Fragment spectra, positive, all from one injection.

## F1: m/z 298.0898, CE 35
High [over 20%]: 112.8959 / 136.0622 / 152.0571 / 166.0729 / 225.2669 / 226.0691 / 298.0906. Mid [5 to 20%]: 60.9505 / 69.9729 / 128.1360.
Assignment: The ion is C11H17NNaO7+. This scan alone may not settle the call. Observed at 2.9 min.

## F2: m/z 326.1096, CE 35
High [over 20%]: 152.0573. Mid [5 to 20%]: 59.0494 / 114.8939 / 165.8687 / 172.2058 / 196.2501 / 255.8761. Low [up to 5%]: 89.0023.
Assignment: Ion formula probably C12H16N5O6+. This scan alone may not settle the call. Confidence 0.70. Observed at 3.0 min.
Candidates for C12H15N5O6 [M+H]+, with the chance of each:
  CC(=O)OCC1OC(n2cnc3c(=O)[nH]c(N)nc32)C(O)C1O (8%)
  CC(=O)Nc1nc2c(ncn2C2OC(CO)C(O)C2O)c(=O)[nH]1 (3%)
  none of these (89%)
Peak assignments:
  152.0573 = C5H6N5O+ loss of C7H10O5
  59.0494 = C3H7O+

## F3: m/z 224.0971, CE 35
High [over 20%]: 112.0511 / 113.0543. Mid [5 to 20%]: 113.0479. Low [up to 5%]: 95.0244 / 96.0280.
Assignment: The ion is C8H11N6O2+. The selected precursor is its M+1 isotope peak. Confidence 0.98. Observed at 3.0 min.

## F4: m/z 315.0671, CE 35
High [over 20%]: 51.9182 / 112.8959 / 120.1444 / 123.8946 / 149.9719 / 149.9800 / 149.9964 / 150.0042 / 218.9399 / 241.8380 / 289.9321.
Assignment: Likely inorganic or metal-containing ion. Confidence 0.65. The spectrum may be mixed. Observed at 3.0 min.

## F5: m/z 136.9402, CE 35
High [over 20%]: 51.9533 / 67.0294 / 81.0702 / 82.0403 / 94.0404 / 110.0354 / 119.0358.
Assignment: Not annotated. Observed at 3.0 min.

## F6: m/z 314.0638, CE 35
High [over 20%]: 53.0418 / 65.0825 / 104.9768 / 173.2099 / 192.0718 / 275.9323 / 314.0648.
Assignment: Ion formula probably C11H17KNO7+. Another ion of the same compound would help confirm this. Much of the strong signal is not assigned to this ion. Observed at 3.0 min.

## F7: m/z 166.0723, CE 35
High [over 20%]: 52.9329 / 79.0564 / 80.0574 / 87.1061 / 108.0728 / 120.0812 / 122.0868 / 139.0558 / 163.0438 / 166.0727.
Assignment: The ion is C6H8N5O+. This scan alone may not settle the call. Much of the strong signal is not assigned to this ion. Observed at 3.0 min.

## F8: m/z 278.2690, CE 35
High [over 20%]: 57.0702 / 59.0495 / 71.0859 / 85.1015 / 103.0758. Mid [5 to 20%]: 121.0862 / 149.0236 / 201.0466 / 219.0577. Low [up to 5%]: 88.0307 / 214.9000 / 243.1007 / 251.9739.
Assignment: [M+NH4]+ of C15H32O3; a weak lead is 1-[2-(2-methoxyethoxy)ethoxy]decane, CCCCCCCCCCOCCOCCOC or something close to it. Likely class: Organooxygen compounds. Confidence 0.52. Observed at 3.0 min.
Candidates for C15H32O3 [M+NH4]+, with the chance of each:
  1-[2-(2-methoxyethoxy)ethoxy]decane, CCCCCCCCCCOCCOCCOC (52%)
  2-(1-decoxypropan-2-yloxy)ethanol, CCCCCCCCCCOCC(C)OCCO (4%)
  none of these (44%)
Peak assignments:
  121.0862 = C5H13O3+ loss of C10H23N
  103.0758 = C5H11O2+ loss of C10H25NO
  85.1015 = C6H13+ loss of C9H23NO3
  71.0859 = C5H11+
  59.0495 = C3H7O+
  57.0702 = C4H9+

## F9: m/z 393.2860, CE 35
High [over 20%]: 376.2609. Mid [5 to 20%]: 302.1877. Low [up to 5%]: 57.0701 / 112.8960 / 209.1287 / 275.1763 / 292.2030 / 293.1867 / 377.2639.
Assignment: [M+NH4]+ of C21H33N3O3; best candidate, uncertain: CC(C)(C)C(=O)Nc1cc(NC(=O)C(C)(C)C)cc(NC(=O)C(C)(C)C)c1. Likely class: Benzene and substituted derivatives. Confidence 0.66. Observed at 3.0 min.
Candidates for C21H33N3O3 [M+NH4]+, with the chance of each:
  CC(C)(C)C(=O)Nc1cc(NC(=O)C(C)(C)C)cc(NC(=O)C(C)(C)C)c1 (66%)
  N-[3,5-bis(2-methylbutanoylamino)phenyl]-2-methylbutanamide, CCC(C)C(=O)Nc1cc(NC(=O)C(C)CC)cc(NC(=O)C(C)CC)c1 (5%)
  none of these (29%)
Peak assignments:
  376.2609 = C21H34N3O3+ loss of NH3

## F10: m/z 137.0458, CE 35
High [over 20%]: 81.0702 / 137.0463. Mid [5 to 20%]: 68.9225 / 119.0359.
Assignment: Ion C5H5N4O+, likely [M+H]+ of C5H4N4O; structure open. The spectrum may be mixed. Observed at 3.0 min.

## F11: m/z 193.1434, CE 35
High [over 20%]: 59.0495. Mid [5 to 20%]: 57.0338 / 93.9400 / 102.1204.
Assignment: Ion C9H21O4+, likely [M+H]+ of C9H20O4; structure open. Confidence 0.76. Observed at 3.0 min.
Candidates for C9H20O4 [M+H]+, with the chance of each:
  2-[2-(2-hydroxypropoxy)propoxy]propan-1-ol, CC(O)COC(C)COC(C)CO (11%)
  2-[2-(3-hydroxypropoxy)propoxy]propan-1-ol, CC(CO)OCC(C)OCCCO (3%)
  none of these (86%)
Peak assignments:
  59.0495 = C3H7O+ loss of C6H14O3
  57.0338 = C3H5O+ loss of C6H16O3

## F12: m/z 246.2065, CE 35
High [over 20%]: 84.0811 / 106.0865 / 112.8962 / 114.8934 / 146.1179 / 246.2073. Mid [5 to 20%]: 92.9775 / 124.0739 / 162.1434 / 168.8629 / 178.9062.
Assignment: Ion C13H28NO3+, likely [M+H]+ of C13H27NO3; structure open. Observed at 3.0 min.

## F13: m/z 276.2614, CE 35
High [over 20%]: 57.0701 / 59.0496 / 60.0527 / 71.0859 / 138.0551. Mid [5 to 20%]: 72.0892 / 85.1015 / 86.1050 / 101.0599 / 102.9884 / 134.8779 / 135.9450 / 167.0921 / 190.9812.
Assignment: Ion C16H35O3+, likely [M+H]+ of C16H34O3; structure open. The selected precursor is its M+1 isotope peak. Confidence 0.90. Observed at 3.0 min.

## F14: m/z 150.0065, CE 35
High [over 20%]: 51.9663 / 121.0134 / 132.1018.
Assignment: The ion is C4H5KN3O+. Another ion of the same compound would help confirm this. Much of the strong signal is not assigned to this ion. Observed at 3.0 min.

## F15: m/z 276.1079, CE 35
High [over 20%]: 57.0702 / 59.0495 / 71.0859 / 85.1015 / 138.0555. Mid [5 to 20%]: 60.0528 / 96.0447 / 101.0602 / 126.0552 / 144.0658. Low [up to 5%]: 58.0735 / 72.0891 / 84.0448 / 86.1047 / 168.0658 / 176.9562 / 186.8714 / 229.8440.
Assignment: Ion formula probably C11H18NO7+. Confidence 0.77. The spectrum may be mixed. Observed at 3.0 min.
Candidates, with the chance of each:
  CC(O)=NC1C2OCC(O2)C(O)C1OC(C)C(=O)O as [M+H]+ (24%)
  N-Acetylmuramic Acid, CC(=O)NC1C(O)OC(CO)C(O)C1OC(C)C(=O)O as [M+H-H2O]+ (21%)
  C=CC(=O)N(C(C)=O)C1C(O)OC(CO)C(O)C1O as [M+H]+ (4%)
  none of these (51%)
Peak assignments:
  168.0658 = C8H10NO3+ loss of C3H8O4
  144.0658 = C6H10NO3+ loss of C5H8O4
  138.0555 = C7H8NO2+ loss of C4H10O5
  126.0552 = C6H8NO2+ loss of C5H10O5
  101.0602 = C5H9O2+ loss of C6H9NO5
  96.0447 = C5H6NO+ loss of C6H12O6
  85.1015 = C6H13+ loss of C5H5NO7
  71.0859 = C5H11+
  59.0495 = C3H7O+
  57.0702 = C4H9+

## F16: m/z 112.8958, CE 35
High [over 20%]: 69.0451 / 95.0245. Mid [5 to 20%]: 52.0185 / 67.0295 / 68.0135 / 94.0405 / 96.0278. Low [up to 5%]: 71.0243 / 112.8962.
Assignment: Not annotated. Observed at 3.0 min.

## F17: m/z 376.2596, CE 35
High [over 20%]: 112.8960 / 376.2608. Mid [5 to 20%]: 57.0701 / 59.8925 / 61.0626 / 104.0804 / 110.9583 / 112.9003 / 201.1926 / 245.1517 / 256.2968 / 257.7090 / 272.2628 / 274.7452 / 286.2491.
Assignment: The ion is C21H34N3O3+. This scan alone may not settle the call. Observed at 3.0 min.

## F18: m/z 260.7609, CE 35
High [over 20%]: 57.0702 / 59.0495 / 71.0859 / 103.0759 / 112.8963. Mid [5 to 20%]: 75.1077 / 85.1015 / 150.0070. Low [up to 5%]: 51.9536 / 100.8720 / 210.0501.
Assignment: No confident match or formula. The spectrum may be mixed. Observed at 3.0 min.

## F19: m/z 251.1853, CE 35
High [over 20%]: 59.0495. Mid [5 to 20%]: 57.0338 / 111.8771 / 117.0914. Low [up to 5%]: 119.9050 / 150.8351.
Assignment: [M+H]+ of C12H26O5; a weak lead is Tetrapropylene glycol, CC(O)COC(C)COC(C)COC(C)CO or something close to it. Likely class: Organooxygen compounds. Confidence 0.51. Observed at 3.0 min.
Candidates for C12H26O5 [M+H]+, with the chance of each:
  Tetrapropylene glycol, CC(O)COC(C)COC(C)COC(C)CO (38%)
  CC(O)COCC(C)OC(C)COCC(C)O (7%)
  1-[2-[2-(2-hydroxypropoxy)propoxy]propoxy]propan-2-ol, CC(O)COCC(C)OCC(C)OCC(C)O (6%)
  3-[3-[3-(3-hydroxypropoxy)propoxy]propoxy]propan-1-ol, OCCCOCCCOCCCOCCCO (4%)
  none of these (45%)
Peak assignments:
  117.0914 = C6H13O2+ loss of C6H14O3
  59.0495 = C3H7O+ loss of C9H20O4
  57.0338 = C3H5O+ loss of C9H22O4

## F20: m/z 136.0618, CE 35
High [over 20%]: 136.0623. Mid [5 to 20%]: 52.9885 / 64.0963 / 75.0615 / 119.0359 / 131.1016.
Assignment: The ion is C5H6N5+. Observed at 3.0 min.

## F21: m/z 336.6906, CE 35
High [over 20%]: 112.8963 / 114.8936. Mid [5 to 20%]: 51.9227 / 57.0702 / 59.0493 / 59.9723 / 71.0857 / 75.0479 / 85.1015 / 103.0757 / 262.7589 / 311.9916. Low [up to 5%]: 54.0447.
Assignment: Likely inorganic or metal-containing ion. Confidence 0.80. Observed at 3.0 min.

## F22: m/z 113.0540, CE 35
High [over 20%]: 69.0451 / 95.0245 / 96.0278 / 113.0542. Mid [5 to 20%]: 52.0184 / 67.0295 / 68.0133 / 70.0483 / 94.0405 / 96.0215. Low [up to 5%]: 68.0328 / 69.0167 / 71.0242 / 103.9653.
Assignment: [M+H]+ of C4H5N3O, probably Cytosine, N=c1ccnc(O)[nH]1. Likely class: Diazines. The selected precursor is its M+1 isotope peak. Confidence 0.85. The spectrum may be mixed. Observed at 3.0 min.

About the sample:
Organism or sample type: Vibrio cholerae
Mass spectrometer: Thermo Fusion Orbitrap
Sample: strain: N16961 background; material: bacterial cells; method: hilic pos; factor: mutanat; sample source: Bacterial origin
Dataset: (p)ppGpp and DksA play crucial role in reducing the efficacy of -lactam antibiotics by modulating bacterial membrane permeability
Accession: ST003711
